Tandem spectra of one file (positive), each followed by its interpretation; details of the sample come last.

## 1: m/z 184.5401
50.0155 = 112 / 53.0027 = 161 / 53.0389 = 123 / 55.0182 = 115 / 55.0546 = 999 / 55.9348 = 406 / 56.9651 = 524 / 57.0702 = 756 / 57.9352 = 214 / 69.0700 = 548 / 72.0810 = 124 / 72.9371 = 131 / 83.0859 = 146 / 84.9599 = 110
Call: No annotation. Retention time: 4.8 min.

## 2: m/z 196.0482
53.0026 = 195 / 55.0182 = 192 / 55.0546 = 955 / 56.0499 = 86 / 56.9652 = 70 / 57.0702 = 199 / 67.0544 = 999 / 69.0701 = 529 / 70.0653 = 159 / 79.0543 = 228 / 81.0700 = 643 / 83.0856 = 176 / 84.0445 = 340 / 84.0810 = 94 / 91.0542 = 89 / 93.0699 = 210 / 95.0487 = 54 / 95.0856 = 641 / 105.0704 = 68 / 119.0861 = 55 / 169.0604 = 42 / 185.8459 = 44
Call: Fragments with one fitting formula: 91.0542 C7H7+, 84.0445 C4H6NO+, 56.0499 C3H6N+, 55.0182 C3H3O+. Retention time: 4.8 min.

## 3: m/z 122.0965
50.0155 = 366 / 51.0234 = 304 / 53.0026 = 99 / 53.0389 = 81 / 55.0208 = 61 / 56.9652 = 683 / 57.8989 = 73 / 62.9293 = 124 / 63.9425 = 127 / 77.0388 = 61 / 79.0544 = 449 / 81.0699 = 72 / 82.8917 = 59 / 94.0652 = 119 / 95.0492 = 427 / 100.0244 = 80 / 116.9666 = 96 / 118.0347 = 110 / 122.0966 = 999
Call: Ion formula C8H12N+; adduct and structure open. This scan alone may not settle the call. Retention time: 4.8 min.

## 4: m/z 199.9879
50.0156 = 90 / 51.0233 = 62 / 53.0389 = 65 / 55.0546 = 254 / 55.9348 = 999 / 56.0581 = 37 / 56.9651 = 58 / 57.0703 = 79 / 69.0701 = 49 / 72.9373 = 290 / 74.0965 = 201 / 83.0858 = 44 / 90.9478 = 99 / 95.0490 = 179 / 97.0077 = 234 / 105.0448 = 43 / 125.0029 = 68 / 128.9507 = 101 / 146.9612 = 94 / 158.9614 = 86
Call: Reads as iron adduct ion (FeC5H8N2O3+). Retention time: 4.8 min.

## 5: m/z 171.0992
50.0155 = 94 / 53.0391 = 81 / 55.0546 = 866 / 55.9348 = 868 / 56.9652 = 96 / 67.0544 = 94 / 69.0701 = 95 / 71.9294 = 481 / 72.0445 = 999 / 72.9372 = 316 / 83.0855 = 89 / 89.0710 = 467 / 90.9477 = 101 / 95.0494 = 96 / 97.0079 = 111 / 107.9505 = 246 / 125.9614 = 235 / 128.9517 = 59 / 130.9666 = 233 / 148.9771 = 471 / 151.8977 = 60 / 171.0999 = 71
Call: Ion formula probably C7H16NaO3+. May be an in-source fragment. Much of the strong signal is not assigned to this ion. Retention time: 4.8 min.

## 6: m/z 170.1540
50.0156 = 63 / 51.0233 = 88 = C4H3+ loss of C6H17NO / 53.0390 = 182 = C4H5+ loss of C6H15NO / 55.0546 = 999 = C4H7+ loss of C6H13NO / 55.9348 = 634 / 56.9652 = 99 / 57.0703 = 76 = C4H9+ loss of C6H11NO / 60.9579 = 54 / 69.0701 = 183 = C5H9+ loss of C5H11NO / 72.0445 = 846 = C3H6NO+ loss of C7H14 / 81.0695 = 57 = C6H9+ loss of C4H11NO / 83.0857 = 106 = C6H11+ loss of C4H9NO / 88.9525 = 65 / 89.0710 = 358 / 95.0492 = 248 / 97.0079 = 105 / 97.1012 = 61 = C7H13+ loss of C3H7NO / 100.1122 = 77 = C6H14N+ loss of C4H6O / 128.9507 = 65 / 141.0003 = 90 / 146.9612 = 171 / 170.1535 = 357 = precursor
Call: Ion C10H20NO+, likely [M+H]+ of C10H19NO; structure open. Retention time: 4.8 min.

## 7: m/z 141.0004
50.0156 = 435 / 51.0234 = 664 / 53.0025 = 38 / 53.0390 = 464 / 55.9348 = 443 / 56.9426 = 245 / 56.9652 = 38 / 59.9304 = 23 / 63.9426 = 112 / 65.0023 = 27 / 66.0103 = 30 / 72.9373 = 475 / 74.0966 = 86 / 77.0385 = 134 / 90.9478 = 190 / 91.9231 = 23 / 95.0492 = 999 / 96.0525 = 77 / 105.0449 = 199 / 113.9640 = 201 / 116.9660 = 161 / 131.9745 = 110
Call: Ion formula C6H5O2S+; adduct and structure open. Much of the strong signal is not assigned to this ion. Retention time: 4.8 min.

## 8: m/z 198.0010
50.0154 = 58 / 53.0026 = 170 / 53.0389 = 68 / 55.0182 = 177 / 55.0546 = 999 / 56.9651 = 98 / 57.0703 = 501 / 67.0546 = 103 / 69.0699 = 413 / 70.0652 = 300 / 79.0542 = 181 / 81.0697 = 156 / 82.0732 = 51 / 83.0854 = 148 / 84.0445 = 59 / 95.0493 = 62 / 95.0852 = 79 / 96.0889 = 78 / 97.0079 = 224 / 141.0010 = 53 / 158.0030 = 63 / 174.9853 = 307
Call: No annotation. Retention time: 4.8 min.

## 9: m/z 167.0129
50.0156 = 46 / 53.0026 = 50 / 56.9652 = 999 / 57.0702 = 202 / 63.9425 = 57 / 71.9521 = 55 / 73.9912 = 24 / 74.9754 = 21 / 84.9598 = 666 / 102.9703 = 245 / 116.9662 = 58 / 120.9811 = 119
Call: Reads as inorganic or metal-containing ion. Retention time: 4.8 min.

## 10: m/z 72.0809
52.7188 = 13 / 53.0026 = 33 / 53.9979 = 23 / 55.0546 = 375 = C4H7+ loss of NH3 / 57.0575 = 16 / 60.1184 = 15 / 60.9580 = 122 / 62.4643 = 14 / 63.5090 = 16 / 72.0809 = 999 = precursor
Call: Ion formula C4H10N+; adduct and structure open. Retention time: 4.8 min.

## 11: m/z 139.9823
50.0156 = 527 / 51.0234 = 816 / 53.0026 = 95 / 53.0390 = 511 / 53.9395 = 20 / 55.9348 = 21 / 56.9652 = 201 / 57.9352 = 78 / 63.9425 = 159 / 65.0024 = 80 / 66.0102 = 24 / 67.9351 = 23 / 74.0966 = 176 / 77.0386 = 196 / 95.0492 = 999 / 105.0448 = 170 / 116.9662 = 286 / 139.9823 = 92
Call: No confident match or formula. Retention time: 4.8 min.

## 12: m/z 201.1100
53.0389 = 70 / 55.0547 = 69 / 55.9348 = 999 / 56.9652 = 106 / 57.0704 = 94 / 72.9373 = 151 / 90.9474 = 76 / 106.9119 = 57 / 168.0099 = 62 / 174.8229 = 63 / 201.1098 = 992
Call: Reads as inorganic or metal-containing ion. Retention time: 4.8 min.

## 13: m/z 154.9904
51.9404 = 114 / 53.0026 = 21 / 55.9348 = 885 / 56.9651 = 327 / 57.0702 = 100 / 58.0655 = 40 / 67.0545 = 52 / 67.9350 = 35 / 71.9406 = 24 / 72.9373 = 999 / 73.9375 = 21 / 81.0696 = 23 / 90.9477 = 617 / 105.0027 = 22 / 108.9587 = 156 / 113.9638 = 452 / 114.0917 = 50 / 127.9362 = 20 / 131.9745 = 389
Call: Reads as inorganic or metal-containing ion. Retention time: 4.8 min.

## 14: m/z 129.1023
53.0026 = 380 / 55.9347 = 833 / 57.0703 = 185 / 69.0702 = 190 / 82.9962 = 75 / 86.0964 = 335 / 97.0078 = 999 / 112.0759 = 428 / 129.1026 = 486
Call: Ion C6H13N2O+, likely [M+H]+ of C6H12N2O; structure open. Retention time: 4.8 min.

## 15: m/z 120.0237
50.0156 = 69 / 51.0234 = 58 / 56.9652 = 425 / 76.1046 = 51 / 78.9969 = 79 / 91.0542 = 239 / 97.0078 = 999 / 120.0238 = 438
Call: No annotation. Retention time: 4.8 min.

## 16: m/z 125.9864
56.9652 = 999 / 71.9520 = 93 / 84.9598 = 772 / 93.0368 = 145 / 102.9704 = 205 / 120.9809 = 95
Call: Reads as inorganic or metal-containing ion. Retention time: 4.9 min.

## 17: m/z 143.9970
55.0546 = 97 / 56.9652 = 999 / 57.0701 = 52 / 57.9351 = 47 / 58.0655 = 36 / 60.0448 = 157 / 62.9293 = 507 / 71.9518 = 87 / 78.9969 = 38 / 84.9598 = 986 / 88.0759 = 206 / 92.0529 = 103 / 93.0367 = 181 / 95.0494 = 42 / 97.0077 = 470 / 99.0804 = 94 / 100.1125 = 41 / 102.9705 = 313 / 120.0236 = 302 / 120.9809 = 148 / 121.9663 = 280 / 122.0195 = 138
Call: No annotation. Retention time: 4.9 min.

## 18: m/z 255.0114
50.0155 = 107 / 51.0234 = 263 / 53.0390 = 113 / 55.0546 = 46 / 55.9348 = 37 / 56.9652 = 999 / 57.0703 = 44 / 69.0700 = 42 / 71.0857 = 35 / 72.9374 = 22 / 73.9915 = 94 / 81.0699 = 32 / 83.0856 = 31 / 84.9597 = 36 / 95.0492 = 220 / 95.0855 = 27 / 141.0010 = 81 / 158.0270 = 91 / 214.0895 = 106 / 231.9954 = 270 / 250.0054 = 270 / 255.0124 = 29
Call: Fragments with one fitting formula: 53.0390 C4H5+, 51.0234 C4H3+. Retention time: 4.9 min.

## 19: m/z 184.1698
53.0026 = 65 = C3HO+ loss of C8H21N / 53.9394 = 21 / 55.0182 = 22 = C3H3O+ loss of C8H19N / 55.0547 = 241 = C4H7+ loss of C7H15NO / 55.9348 = 183 / 56.9426 = 39 / 56.9651 = 76 / 57.0703 = 130 = C4H9+ loss of C7H13NO / 57.9352 = 33 / 67.0544 = 37 = C5H7+ loss of C6H15NO / 69.0700 = 140 = C5H9+ loss of C6H13NO / 72.0807 = 28 = C4H10N+ loss of C7H12O / 72.9374 = 130 / 79.0544 = 28 = C6H7+ loss of C5H15NO / 81.0699 = 39 = C6H9+ loss of C5H13NO / 83.0855 = 26 = C6H11+ loss of C5H11NO / 90.9482 = 28 / 91.9225 = 28 / 95.0492 = 22 = C6H7O+ loss of C5H15N / 113.9641 = 60 / 131.9743 = 34 / 184.1699 = 999 = precursor
Call: Ion C11H22NO+, likely [M+H]+ of C11H21NO; structure open. Retention time: 4.9 min.
Ranked candidates: azacyclododecan-2-one, O=C1CCCCCCCCCCN1 as [M+H]+ (0.12) | 11-aminoundecanoicacid, NCCCCCCCCCCC(=O)O as [M+H-H2O]+ (0.04) | not listed (0.84)

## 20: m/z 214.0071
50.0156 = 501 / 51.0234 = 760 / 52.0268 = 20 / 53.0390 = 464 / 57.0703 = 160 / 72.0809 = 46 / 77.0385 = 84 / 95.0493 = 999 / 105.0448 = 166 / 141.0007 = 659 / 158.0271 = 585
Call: Not annotated. Retention time: 4.9 min.

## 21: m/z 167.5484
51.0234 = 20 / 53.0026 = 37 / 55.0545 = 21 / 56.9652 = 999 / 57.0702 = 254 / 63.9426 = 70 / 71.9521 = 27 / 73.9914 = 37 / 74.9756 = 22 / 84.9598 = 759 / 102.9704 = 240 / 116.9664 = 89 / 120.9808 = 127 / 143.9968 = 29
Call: Reads as inorganic or metal-containing ion. Retention time: 4.9 min.

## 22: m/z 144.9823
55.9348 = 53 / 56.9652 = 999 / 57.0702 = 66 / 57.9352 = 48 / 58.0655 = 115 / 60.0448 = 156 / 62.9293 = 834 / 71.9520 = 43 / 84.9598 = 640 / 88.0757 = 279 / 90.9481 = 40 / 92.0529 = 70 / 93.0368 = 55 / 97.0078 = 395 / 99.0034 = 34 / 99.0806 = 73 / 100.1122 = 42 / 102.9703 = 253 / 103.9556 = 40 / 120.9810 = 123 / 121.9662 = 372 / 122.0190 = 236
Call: Reads as inorganic or metal-containing ion. Retention time: 4.9 min.

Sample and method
Organism: Homo sapiens
Acquired on: Q Exactive
Clinical group: first episode psychosis
Material: plasma
Title: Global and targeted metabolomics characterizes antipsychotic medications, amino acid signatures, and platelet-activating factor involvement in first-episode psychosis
